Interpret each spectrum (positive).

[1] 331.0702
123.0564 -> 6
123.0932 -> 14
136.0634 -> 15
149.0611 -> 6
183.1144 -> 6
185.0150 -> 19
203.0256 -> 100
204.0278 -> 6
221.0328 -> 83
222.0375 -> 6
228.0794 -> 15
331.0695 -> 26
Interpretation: Precursor loses C6H10O4 to 185.0150. By mass alone: 123.0932 C7H11N2+. Formula candidates: C12H16N2O7P+ 0.29; C11H15N4O6S+ 0.27. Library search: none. RT = 0.8 min

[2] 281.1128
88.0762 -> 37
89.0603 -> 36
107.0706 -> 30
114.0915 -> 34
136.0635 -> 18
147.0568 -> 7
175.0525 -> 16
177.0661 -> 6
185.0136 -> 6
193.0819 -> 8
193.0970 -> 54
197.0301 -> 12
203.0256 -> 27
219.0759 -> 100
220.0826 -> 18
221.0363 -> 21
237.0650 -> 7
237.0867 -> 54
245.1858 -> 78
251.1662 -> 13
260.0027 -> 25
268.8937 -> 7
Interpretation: By mass alone: 107.0706 C4H11O3+, 89.0603 C4H9O2+, 88.0762 C4H10NO+. Possible markers: 89.0603 (polyethylene glycol unit). No formula scored well. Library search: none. RT = 0.8 min

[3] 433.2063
83.0496 -> 7 [C5H7O+]
111.0442 -> 13 [C6H7O2+]
127.0753 -> 5 [C7H11O2+]
129.0546 -> 6 [C6H9O3+]
155.0701 -> 100
156.0734 -> 10
173.0807 -> 21 [C8H13O4+]
217.1068 -> 15 [C10H17O5+]
389.1800 -> 8 [C18H29O9+]
433.2062 -> 37 [C20H33O10+ precursor]
Interpretation: [M+H]+ of C20H32O10; best candidate, uncertain: 1,4,7,14,17,20-hexaoxacyclohexacosane-8,13,21,26-tetrone, O=C1CCCCC(=O)OCCOCCOC(=O)CCCCC(=O)OCCOCCO1. RT = 0.8 min.
Structure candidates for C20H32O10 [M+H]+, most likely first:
  1,4,7,14,17,20-hexaoxacyclohexacosane-8,13,21,26-tetrone, O=C1CCCCC(=O)OCCOCCOC(=O)CCCCC(=O)OCCOCCO1, p=0.67
  none of these, p=0.33

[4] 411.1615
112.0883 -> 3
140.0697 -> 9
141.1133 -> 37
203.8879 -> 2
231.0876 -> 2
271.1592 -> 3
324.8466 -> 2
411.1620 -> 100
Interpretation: Ion formula C18H28NaO9+; adduct and structure open. This ion alone may not settle the call. RT = 0.8 min

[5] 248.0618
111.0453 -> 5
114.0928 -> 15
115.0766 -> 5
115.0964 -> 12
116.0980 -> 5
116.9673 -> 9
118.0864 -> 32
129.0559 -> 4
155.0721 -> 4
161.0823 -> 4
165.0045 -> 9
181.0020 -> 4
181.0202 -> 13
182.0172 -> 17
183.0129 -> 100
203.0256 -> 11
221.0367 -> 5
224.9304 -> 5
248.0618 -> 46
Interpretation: By mass alone: 114.0928 C6H12NO+. No formula scored well. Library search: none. RT = 0.8 min

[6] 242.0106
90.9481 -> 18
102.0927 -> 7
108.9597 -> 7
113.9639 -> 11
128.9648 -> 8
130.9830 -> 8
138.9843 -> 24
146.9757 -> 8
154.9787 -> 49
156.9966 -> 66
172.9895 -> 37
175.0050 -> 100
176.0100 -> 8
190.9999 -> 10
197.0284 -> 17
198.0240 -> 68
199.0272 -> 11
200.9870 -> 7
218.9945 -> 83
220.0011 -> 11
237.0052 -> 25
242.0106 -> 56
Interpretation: Likely iron adduct ion: FeC8H12NO4+. RT = 0.8 min

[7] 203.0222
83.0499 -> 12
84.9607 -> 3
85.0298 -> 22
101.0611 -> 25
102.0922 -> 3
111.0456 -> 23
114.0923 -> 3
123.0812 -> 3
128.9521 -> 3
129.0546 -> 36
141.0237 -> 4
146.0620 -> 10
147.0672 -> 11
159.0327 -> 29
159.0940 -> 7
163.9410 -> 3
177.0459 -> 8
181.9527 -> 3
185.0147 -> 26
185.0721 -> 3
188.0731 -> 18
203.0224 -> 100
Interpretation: Precursor loses CO2 to 159.0327. By mass alone: 111.0456 C6H7O2+, 85.0298 C4H5O2+. No formula scored well. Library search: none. RT = 0.9 min

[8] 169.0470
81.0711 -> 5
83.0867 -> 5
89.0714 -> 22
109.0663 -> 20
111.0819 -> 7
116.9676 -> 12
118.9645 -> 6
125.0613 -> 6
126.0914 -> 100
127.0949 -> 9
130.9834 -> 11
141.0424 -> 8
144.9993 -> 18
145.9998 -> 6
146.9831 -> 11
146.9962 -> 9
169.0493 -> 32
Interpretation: Tentative composition C6H10NaO4+. A better scan would help confirm this. Some main peaks are unassigned, so the spectrum may be mixed. RT = 0.9 min

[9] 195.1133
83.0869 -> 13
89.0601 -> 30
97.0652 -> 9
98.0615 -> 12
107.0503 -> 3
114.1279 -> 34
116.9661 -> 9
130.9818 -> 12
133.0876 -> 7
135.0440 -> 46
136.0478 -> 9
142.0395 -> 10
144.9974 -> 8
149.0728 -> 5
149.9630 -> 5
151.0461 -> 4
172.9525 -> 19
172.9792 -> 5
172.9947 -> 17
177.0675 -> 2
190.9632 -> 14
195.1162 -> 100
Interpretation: Precursor loses C2H6O to 149.0728. By mass alone: 98.0615 C5H8NO+, 89.0601 C4H9O2+, 83.0869 C6H11+. Possible markers: 89.0601 (polyethylene glycol unit). No formula scored well. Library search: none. RT = 0.9 min

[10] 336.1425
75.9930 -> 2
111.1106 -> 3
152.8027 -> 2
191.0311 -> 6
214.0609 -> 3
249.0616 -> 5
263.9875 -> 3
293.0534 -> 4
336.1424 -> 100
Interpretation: Tentative composition C16H19N5NaO2+. This ion alone may not settle the call. RT = 0.9 min

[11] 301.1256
81.0712 -> 2 [C6H9+]
102.0916 -> 34 [C5H12NO+]
123.1185 -> 11 [C9H15+]
136.0618 -> 13
164.0572 -> 2
177.0664 -> 2 [C9H9N2O2+]
178.0740 -> 3
203.0248 -> 4
214.0583 -> 16 [C9H9N3NaO2+]
242.0016 -> 2
301.1259 -> 100 [C13H18N4NaO3+ precursor]
Interpretation: Ion C13H18N4NaO3+, likely [M+Na]+ of C13H18N4O3; structure open. This ion alone may not settle the call. RT = 0.9 min

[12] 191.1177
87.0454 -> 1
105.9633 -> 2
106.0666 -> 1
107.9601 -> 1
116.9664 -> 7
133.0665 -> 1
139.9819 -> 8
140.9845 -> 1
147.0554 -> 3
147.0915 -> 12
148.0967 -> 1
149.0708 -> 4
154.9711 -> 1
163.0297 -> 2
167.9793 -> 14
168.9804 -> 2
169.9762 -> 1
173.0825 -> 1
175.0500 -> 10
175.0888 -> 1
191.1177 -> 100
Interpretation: Tentative composition C11H15N2O+. A better scan would help confirm this. RT = 0.9 min

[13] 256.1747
89.0602 -> 100 [C4H9O2+]
123.1183 -> 8 [C9H15+]
133.0876 -> 67
134.0905 -> 6
140.0700 -> 17
151.0883 -> 17
151.0970 -> 6 [C6H15O4+]
177.1143 -> 9 [C8H17O4+]
239.1487 -> 68 [C10H23O6+]
240.1559 -> 9
Interpretation: Likely pentaethylene glycol, OCCOCCOCCOCCOCCO (C10H22O6, [M+NH4]+). RT = 0.9 min.
Structure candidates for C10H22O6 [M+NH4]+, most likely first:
  pentaethylene glycol, OCCOCCOCCOCCOCCO, p=0.89
  none of these, p=0.11

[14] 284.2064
85.1017 -> 5 [C6H13+]
89.0601 -> 72 [C4H9O2+]
99.0077 -> 4 [C4H3O3+]
103.0767 -> 5 [C5H11O2+]
133.0860 -> 57
136.0630 -> 7
137.1093 -> 5
177.1144 -> 7
196.1354 -> 18 [C11H18NO2+]
239.1487 -> 100 [C10H23O6+]
240.1541 -> 7
Interpretation: [M+NH4]+ of C12H26O6; best candidate, uncertain: 3,6,9,12,15-Pentaoxaheptadecan-1-ol, CCOCCOCCOCCOCCOCCO. Class: Organooxygen compounds. RT = 0.9 min.
Structure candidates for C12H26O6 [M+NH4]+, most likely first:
  3,6,9,12,15-Pentaoxaheptadecan-1-ol, CCOCCOCCOCCOCCOCCO, p=0.53
  none of these, p=0.47

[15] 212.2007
81.0705 -> 11 [C6H9+]
83.0865 -> 1 [C6H11+]
84.9609 -> 1
88.0762 -> 28 [C4H10NO+]
90.0558 -> 1
94.0538 -> 4
97.0658 -> 2 [C6H9O+]
112.1129 -> 1 [C7H14N+]
113.9645 -> 1
114.0560 -> 2
114.1293 -> 16 [C7H16N+]
130.1239 -> 5 [C7H16NO+]
147.9038 -> 1
167.0706 -> 1
172.9537 -> 1
188.9276 -> 1
193.9322 -> 1
196.1710 -> 2 [C12H22NO+]
201.9241 -> 2
203.9412 -> 1
208.9607 -> 3
212.2006 -> 100 [C13H26NO+ precursor]
Interpretation: Ion C13H26NO+, likely [M+H]+ of C13H25NO; structure open. RT = 1.0 min

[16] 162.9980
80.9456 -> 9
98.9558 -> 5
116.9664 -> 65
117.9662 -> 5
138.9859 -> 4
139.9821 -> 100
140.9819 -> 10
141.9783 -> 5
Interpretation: Reads as inorganic or metal-containing ion. RT = 1.0 min

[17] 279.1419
88.0762 -> 100 [C4H10NO+]
89.0602 -> 10
89.0802 -> 4
107.0705 -> 11 [C4H11O3+]
114.0927 -> 5 [C6H12NO+]
136.0633 -> 5
149.0253 -> 50 [C8H5O3+]
150.0286 -> 5
173.0831 -> 7 [C9H9N4+]
175.0515 -> 5 [C9H7N2O2+]
192.0764 -> 18 [C9H10N3O2+]
193.0999 -> 11
200.9214 -> 6
218.9322 -> 8
219.0798 -> 32
228.9171 -> 5
237.0863 -> 16
245.1859 -> 9
251.1664 -> 6
256.9119 -> 6
261.1364 -> 5 [C13H17N4O2+]
274.9221 -> 5
Interpretation: Ion C13H19N4O3+, likely [M+H]+ of C13H18N4O3; structure open. RT = 1.0 min

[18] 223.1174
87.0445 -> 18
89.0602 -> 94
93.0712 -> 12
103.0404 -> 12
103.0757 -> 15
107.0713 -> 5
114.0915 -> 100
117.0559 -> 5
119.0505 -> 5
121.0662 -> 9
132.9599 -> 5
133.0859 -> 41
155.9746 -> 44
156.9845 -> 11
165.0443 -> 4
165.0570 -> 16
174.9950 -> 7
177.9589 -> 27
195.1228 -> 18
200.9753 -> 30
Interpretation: Ion C9H19O6+, likely [M+H]+ of C9H18O6; structure open. Some main peaks are unassigned, so the spectrum may be mixed. RT = 1.0 min

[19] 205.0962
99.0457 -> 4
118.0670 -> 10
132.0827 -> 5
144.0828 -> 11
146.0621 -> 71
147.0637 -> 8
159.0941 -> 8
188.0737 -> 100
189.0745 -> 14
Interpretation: Ion formula C11H13N2O2+; adduct and structure open. A better scan would help confirm this. Some main peaks are unassigned, so the spectrum may be mixed. RT = 1.0 min

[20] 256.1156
83.0865 -> 1 [C6H11+]
84.9607 -> 1
89.0611 -> 26 [C4H9O2+]
104.1083 -> 2 [C5H14NO+]
133.0859 -> 16
140.0680 -> 9 [C5H11NNaO2+]
149.0721 -> 1
151.0883 -> 8
177.1137 -> 2 [C8H17O4+]
195.1241 -> 1
200.9215 -> 2
228.9150 -> 2
232.9297 -> 2
234.9560 -> 2
239.1526 -> 16
240.1544 -> 2
250.9405 -> 1
256.1152 -> 100 [C10H19NNaO5+ precursor]
Interpretation: Ion C10H19NNaO5+, likely [M+Na]+ of C10H19NO5; structure open. A better scan would help confirm this. RT = 1.0 min

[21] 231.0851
84.9610 -> 6
85.0290 -> 10 [C4H5O2+]
87.0453 -> 5 [C4H7O2+]
99.0452 -> 2 [C5H7O2+]
102.9711 -> 4
125.0250 -> 9
129.0556 -> 2
145.0507 -> 2 [C7H5N4+]
155.0712 -> 2
169.0509 -> 1
171.0650 -> 22 [C7H8N4Na+]
174.1299 -> 2
178.9501 -> 2
187.0879 -> 1
190.9489 -> 1
192.9129 -> 4
194.9482 -> 1
200.0458 -> 2
208.9586 -> 14
210.9232 -> 2
214.0620 -> 5
231.0886 -> 100 [C9H12N4NaO2+ precursor]
Interpretation: Ion C9H12N4NaO2+, likely [M+Na]+ of C9H12N4O2; structure open. A better scan would help confirm this. RT = 1.0 min

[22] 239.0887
89.0602 -> 43 [C4H9O2+]
103.0404 -> 3 [C4H7O3+]
103.0766 -> 3 [C5H11O2+]
107.0707 -> 3 [C4H11O3+]
125.0168 -> 2
133.0860 -> 22
151.0985 -> 2 [C6H15O4+]
177.0685 -> 2
177.1146 -> 2
194.9433 -> 4
195.1225 -> 19
205.1071 -> 6
217.9589 -> 3
223.1175 -> 5
239.0886 -> 100 [C10H16NaO5+ precursor]
Interpretation: [M+Na]+ of C10H16O5; best candidate, uncertain: Lactone G (AA-DEG), O=C1CCCCC(=O)OCCOCCO1. This ion alone may not settle the call. RT = 1.0 min

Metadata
Sample origin: Homo sapiens
Acquired on: Q Exactive
Study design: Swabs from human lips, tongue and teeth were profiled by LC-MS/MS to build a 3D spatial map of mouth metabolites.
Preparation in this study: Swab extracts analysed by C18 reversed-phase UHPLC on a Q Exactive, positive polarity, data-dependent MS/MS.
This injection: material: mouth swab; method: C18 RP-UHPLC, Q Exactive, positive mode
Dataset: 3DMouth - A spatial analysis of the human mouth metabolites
